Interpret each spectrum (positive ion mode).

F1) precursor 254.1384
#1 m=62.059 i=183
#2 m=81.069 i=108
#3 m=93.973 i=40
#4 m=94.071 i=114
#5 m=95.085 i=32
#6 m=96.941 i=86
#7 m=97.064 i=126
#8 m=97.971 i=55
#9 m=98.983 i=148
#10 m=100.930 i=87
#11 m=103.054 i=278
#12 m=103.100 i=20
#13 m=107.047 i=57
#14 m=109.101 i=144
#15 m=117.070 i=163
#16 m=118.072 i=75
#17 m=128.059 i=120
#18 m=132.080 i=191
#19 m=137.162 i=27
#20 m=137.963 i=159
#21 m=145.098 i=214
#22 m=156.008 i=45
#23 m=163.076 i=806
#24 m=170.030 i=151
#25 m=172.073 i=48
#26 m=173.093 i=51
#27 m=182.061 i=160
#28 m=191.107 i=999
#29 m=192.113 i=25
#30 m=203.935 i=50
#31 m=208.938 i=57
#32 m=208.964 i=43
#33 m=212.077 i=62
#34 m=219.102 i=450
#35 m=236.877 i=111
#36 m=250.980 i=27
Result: Tentatively Ibuprofen carboxy acid, CC(Cc1ccc(C(C)C(=O)O)cc1)C(=O)O (C13H16O4, [M+NH4]+). Confidence 0.58.
Structure candidates for C13H16O4 [M+NH4]+, most likely first: Ibuprofen carboxy acid, CC(Cc1ccc(C(C)C(=O)O)cc1)C(=O)O: 0.58; none of these: 0.42
Assigned peaks: 81.069 C6H9+; 97.064 C6H9O+; 103.054 C8H7+; 109.101 C8H13+; 117.070 C9H9+; 163.076 C10H11O2+ loss of C3H9NO2; 191.107 C12H15O2+ loss of CH5NO2

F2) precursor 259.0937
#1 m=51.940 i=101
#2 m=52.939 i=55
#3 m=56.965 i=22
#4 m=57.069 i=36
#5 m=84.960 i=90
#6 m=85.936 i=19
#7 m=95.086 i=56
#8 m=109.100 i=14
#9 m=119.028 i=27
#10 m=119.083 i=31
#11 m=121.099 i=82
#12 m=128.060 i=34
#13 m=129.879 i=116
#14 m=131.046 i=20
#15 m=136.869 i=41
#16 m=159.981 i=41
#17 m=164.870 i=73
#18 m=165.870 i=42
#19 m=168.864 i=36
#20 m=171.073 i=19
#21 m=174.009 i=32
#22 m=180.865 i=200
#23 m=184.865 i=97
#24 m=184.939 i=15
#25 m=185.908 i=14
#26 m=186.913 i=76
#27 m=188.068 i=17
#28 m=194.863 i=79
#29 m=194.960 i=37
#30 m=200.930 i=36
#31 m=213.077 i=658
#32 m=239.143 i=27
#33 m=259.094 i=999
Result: Tentative composition C13H16NaO4+. This ion alone may not settle the call. Much of the strong signal is not assigned to this ion.

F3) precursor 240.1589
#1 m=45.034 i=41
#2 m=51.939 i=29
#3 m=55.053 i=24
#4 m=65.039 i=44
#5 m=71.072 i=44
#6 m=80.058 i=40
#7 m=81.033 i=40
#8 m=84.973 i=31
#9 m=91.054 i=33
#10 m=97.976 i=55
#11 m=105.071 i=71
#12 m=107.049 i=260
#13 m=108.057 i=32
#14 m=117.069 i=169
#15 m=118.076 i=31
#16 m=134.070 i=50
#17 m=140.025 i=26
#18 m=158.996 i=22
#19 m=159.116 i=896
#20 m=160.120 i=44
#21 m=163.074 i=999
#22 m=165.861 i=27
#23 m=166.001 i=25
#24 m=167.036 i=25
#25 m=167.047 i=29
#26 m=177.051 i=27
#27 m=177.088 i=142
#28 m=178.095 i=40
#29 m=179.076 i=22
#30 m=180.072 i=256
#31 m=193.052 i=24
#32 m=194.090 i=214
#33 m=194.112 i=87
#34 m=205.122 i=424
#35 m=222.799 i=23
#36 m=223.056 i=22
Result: Tentatively 2-Hydroxyibuprofen, CC(C(=O)O)c1ccc(CC(C)(C)O)cc1 (C13H18O3, [M+NH4]+). Likely class: Phenylpropanoic acids. Confidence 0.64.
Structure candidates for C13H18O3 [M+NH4]+, most likely first: 2-Hydroxyibuprofen, CC(C(=O)O)c1ccc(CC(C)(C)O)cc1: 0.64; 3-Hydroxyibuprofen, CC(CO)Cc1ccc(C(C)C(=O)O)cc1: 0.04; 1-Hydroxyibuprofen, CC(C(=O)O)c1ccc(C(O)C(C)C)cc1: 0.04; none of these: 0.28
Assigned peaks: 45.034 C2H5O+; 65.039 C5H5+; 81.033 C5H5O+; 107.049 C7H7O+; 117.069 C9H9+; 159.116 C12H15+ loss of CH7NO3; 163.074 C10H11O2+ loss of C3H11NO; 205.122 C13H17O2+ loss of H2O + NH3

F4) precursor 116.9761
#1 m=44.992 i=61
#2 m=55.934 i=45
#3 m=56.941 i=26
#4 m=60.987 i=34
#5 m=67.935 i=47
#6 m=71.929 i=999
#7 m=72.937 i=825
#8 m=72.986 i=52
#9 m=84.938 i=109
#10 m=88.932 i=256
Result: Reads as inorganic or metal-containing ion. Confidence 0.80.

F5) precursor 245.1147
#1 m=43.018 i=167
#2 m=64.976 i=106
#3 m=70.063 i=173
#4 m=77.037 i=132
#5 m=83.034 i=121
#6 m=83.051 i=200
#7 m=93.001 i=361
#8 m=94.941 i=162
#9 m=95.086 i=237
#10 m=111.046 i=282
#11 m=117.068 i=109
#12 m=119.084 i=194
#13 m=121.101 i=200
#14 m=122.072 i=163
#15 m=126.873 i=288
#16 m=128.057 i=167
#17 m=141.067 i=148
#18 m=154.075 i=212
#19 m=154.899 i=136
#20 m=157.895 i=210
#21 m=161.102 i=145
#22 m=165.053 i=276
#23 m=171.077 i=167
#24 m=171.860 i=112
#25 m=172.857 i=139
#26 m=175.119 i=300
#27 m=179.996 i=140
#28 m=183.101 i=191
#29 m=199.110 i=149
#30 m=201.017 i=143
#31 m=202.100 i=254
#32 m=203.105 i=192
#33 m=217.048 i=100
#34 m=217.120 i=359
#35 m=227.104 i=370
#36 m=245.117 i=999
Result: Mass differences fit H2O to 227.104, CO to 217.120, CH2O2 to 199.110. By mass alone: 121.101 C9H13+, 43.018 C2H3O+. No confident formula. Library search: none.

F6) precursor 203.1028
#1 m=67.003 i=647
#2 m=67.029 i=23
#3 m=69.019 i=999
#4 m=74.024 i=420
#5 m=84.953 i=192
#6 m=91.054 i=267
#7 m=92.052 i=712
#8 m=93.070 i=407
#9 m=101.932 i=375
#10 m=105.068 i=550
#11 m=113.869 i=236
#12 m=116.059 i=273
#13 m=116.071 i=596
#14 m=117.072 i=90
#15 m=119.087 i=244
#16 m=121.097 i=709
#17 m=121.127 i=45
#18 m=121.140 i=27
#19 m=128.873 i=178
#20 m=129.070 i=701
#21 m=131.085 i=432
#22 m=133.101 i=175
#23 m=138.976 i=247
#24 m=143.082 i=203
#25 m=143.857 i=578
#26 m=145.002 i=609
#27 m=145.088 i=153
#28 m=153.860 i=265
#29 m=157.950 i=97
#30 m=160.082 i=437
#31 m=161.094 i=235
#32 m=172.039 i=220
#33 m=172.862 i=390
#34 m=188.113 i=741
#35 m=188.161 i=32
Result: Mass differences fit C2H4O2 to 143.082. By mass alone: 133.101 C10H13+, 121.097 C4H13N2O2+, 93.070 C7H9+, 91.054 C7H7+, 74.024 C2H4NO2+. No confident formula. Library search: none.

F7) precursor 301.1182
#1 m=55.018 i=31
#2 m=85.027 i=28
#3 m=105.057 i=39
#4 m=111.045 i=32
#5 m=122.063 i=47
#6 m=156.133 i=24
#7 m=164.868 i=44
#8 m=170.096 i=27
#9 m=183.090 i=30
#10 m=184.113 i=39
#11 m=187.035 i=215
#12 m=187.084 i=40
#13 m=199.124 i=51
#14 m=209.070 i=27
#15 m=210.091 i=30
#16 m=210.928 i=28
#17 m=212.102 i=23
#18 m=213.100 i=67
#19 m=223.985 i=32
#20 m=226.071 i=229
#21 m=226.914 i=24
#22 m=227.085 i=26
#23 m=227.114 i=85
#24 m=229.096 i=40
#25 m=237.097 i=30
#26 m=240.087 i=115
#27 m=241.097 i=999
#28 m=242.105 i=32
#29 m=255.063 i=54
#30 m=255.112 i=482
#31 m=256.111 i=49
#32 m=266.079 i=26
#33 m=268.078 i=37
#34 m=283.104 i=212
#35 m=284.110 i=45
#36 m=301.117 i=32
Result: Likely formula C16H16N2O4 ([M+H]+, ion C16H17N2O4+). Confidence 0.87.
Structure candidates for C16H16N2O4 [M+H]+, most likely first: C=CC1=C(C)C(=CC2=NC(=O)C(CCC(=O)O)=C2C)NC1=O: 0.15; none of these: 0.85
Assigned peaks: 199.124 C13H15N2+; 229.096 C13H13N2O2+ loss of C3H4O2; 241.097 C14H13N2O2+ loss of C2H4O2; 255.112 C15H15N2O2+ loss of CH2O2; 301.117 precursor

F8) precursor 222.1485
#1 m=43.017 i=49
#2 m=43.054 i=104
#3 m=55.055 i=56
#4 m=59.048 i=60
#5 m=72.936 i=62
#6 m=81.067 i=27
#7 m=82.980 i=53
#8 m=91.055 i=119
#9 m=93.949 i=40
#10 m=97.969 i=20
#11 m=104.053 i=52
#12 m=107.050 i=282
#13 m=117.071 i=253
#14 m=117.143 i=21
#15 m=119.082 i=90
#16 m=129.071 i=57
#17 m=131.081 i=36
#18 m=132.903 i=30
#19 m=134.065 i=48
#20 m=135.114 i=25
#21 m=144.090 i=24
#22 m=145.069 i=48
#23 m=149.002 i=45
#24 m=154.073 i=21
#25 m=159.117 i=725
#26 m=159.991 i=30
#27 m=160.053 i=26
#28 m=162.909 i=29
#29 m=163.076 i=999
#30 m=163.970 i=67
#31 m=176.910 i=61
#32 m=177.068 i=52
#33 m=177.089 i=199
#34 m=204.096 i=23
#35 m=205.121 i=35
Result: Tentative composition C13H20NO2+. The call may need more than this one scan. Confidence 0.76.
Assigned peaks: 43.017 C2H3O+; 43.054 C3H7+; 59.048 C3H7O+; 159.117 C12H15+ loss of CH5NO2; 163.076 C10H11O2+ loss of C3H9N

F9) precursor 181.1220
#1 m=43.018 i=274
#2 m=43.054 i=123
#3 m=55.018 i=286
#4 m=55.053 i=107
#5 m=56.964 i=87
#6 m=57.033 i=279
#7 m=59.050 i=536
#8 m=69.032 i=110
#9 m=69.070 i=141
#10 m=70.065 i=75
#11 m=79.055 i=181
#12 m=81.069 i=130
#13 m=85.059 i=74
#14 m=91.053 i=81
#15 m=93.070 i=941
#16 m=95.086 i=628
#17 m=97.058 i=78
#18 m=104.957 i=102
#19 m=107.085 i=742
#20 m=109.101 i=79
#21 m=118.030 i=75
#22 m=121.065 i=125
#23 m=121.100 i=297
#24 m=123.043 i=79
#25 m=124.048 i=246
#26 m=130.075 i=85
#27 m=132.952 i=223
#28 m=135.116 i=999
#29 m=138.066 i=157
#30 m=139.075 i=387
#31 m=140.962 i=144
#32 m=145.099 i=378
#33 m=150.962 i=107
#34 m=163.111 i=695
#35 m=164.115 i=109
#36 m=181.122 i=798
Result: Tentatively Dihydroactinidiolide, CC1(C)CCCC2(C)OC(=O)C=C12 (C11H16O2, [M+H]+). Confidence 0.58.
Structure candidates for C11H16O2 [M+H]+, most likely first: Dihydroactinidiolide, CC1(C)CCCC2(C)OC(=O)C=C12: 0.58; 6-methyl-3-methylidene-1-oxaspiro[4.5]decan-2-one, C=C1CC2(CCCCC2C)OC1=O: 0.11; 3,3a,6-trimethyl-3,4,5,7a-tetrahydro-1-benzofuran-2-one, CC1=CC2OC(=O)C(C)C2(C)CC1: 0.05; none of these: 0.26
Assigned peaks: 43.018 C2H3O+; 43.054 C3H7+; 55.018 C3H3O+; 55.053 C4H7+; 57.033 C3H5O+; 59.050 C3H7O+; 69.032 C4H5O+; 69.070 C5H9+; 79.055 C6H7+; 81.069 C6H9+; 93.070 C7H9+ loss of C4H8O2; 95.086 C7H11+ loss of C4H6O2; 107.085 C8H11+ loss of C3H6O2; 109.101 C8H13+ loss of C3H4O2; 121.065 C8H9O+ loss of C3H8O; 135.116 C10H15+ loss of CH2O2; 139.075 C8H11O2+ loss of C3H6; 163.111 C11H15O+ loss of H2O; 181.122 precursor

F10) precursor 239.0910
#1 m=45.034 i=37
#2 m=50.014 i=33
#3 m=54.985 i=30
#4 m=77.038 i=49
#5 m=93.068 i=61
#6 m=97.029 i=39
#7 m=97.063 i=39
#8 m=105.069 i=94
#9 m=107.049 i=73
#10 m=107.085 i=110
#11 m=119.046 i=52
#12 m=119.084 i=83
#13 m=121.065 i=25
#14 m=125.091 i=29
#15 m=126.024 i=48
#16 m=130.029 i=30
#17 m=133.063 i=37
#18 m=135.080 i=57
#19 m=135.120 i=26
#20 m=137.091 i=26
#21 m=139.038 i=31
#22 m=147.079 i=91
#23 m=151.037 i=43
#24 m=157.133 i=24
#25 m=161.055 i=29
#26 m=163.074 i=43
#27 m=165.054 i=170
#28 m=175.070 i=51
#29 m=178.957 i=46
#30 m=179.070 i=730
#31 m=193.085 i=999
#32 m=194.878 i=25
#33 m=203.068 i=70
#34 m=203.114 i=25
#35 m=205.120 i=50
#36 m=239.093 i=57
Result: Likely formula C12H14O5 ([M+H]+, ion C12H15O5+). Confidence 0.77.
Structure candidates for C12H14O5 [M+H]+, most likely first: 3-carboxy-4-methyl-5-propylene-2-furanpropanoic acid, CC=Cc1oc(CCC(=O)O)c(C(=O)O)c1C: 0.40; 3,4-dimethyl-5-carboxyethyl-2-furanacrylic acid, Cc1c(C=CC(=O)O)oc(CCC(=O)O)c1C: 0.05; none of these: 0.55
Assigned peaks: 77.038 C6H5+; 105.069 C8H9+; 107.049 C7H7O+; 107.085 C8H11+; 135.080 C9H11O+; 147.079 C10H11O+ loss of C2H4O4; 165.054 C9H9O3+ loss of C3H6O2; 179.070 C10H11O3+ loss of C2H4O2; 193.085 C11H13O3+ loss of CH2O2; 239.093 precursor

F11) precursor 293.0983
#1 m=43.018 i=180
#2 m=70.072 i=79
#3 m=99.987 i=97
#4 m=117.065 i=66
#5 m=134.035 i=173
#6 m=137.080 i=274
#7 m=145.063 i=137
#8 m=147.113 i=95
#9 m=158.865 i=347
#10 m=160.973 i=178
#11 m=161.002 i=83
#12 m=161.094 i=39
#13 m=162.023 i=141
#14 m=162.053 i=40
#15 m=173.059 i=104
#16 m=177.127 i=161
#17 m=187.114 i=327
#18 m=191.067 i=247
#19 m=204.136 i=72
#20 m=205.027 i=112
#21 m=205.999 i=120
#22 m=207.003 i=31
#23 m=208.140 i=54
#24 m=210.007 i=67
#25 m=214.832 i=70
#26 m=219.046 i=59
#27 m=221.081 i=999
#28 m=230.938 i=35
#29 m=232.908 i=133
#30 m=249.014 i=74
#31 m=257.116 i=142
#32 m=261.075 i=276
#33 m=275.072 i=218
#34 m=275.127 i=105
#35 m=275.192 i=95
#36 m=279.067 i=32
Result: By mass alone: 117.065 C4H9N2O2+, 43.018 C2H3O+. No confident formula. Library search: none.

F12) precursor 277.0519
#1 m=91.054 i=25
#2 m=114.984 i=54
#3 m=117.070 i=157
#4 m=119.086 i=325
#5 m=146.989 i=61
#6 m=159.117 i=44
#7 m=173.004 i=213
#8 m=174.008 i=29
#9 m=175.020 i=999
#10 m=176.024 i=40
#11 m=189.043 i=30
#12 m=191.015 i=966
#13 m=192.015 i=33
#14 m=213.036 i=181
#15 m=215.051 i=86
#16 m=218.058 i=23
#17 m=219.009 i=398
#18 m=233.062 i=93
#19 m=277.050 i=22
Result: Mass differences fit CH2O2 + H2O to 213.036. By mass alone: 119.086 C9H11+, 117.070 C9H9+. Ranked ion formulas (unconfirmed): C8H14N4O3PS+ (score 0.10, explains 94%). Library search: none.

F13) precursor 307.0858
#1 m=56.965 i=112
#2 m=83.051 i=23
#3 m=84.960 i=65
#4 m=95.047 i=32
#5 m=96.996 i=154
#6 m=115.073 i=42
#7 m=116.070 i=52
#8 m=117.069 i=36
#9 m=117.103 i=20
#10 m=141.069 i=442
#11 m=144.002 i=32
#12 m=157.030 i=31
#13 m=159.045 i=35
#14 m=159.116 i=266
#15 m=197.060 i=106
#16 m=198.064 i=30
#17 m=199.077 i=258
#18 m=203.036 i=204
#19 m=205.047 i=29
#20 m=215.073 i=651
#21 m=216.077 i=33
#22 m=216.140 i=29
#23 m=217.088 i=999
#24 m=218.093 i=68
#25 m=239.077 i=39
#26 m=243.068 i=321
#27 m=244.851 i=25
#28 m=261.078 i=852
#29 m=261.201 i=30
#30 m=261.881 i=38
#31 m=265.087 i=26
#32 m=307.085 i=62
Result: Mass differences fit CH2O2 + H2O to 243.068. By mass alone: 141.069 C11H9+. No confident formula. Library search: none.

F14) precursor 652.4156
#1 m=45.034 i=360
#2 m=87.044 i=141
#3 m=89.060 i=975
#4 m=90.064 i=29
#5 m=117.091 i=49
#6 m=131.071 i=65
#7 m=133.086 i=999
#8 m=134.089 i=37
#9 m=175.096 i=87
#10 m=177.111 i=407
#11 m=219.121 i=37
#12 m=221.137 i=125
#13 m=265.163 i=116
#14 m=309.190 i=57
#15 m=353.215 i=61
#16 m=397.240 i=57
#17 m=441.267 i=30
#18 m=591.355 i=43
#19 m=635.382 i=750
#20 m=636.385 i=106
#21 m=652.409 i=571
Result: [M+NH4]+ of C28H58O15, probably HO-PEG14-OH, OCCOCCOCCOCCOCCOCCOCCOCCOCCOCCOCCOCCOCCOCCO. Likely class: Organooxygen compounds. Confidence 0.85.
Structure candidates for C28H58O15 [M+NH4]+, most likely first: HO-PEG14-OH, OCCOCCOCCOCCOCCOCCOCCOCCOCCOCCOCCOCCOCCOCCO: 0.85; none of these: 0.15
Assigned peaks: 45.034 C2H5O+; 87.044 C4H7O2+; 89.060 C4H9O2+ (*CCOCCO); 117.091 C6H13O2+; 131.071 C6H11O3+; 133.086 C6H13O3+ (*CCOCCOCCO); 175.096 C8H15O4+; 177.111 C8H17O4+ (*CCOCCOCCOCCO); 221.137 C10H21O5+ (*CCOCCOCCOCCOCCO); 265.163 C12H25O6+ (*CCOCCOCCOCCOCCOCCO); 309.190 C14H29O7+ (*CCOCCOCCOCCOCCOCCOCCO); 353.215 C16H33O8+ (*CCOCCOCCOCCOCCOCCOCCOCCO); 591.355 C26H55O14+ (*OCCOCCOCCOCCOCCOCCOCCOCCOCCOCCOCCOCCOCCO); 635.382 C28H59O15+ loss of NH3; 652.409 precursor

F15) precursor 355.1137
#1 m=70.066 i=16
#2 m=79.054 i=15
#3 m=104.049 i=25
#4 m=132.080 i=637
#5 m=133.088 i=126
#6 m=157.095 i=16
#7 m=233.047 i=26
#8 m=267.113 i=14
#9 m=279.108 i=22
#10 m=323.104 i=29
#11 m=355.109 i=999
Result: Tentative composition C19H19N2O3S+. Confidence 0.80.
Structure candidates for C19H20N2O4S [M+H-H2O]+, most likely first: Hydroxypioglitazone, CC(O)c1ccc(CCOc2ccc(CC3SC(=O)NC3=O)cc2)nc1: 0.30; none of these: 0.70
Assigned peaks: 132.080 C9H10N+; 355.109 precursor

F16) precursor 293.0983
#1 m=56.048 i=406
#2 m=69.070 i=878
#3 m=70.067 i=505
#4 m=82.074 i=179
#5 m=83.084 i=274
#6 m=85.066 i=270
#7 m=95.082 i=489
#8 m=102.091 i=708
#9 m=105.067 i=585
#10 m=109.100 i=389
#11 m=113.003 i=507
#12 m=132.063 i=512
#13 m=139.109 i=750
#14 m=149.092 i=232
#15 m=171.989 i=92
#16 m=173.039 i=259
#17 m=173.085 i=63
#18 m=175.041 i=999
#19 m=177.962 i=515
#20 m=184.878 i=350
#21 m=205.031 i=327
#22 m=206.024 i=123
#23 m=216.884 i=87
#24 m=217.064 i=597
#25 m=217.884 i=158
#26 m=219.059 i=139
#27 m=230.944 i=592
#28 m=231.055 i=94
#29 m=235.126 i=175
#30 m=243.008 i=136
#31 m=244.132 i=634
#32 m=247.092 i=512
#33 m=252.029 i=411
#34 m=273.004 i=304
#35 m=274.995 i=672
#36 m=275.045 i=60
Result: Mass differences fit CH2O2 to 247.092. By mass alone: 69.070 C5H9+. No confident formula. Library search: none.

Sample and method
Sample origin: Homo sapiens
Acquired on: 6545 Q-TOF LC/MS
Study: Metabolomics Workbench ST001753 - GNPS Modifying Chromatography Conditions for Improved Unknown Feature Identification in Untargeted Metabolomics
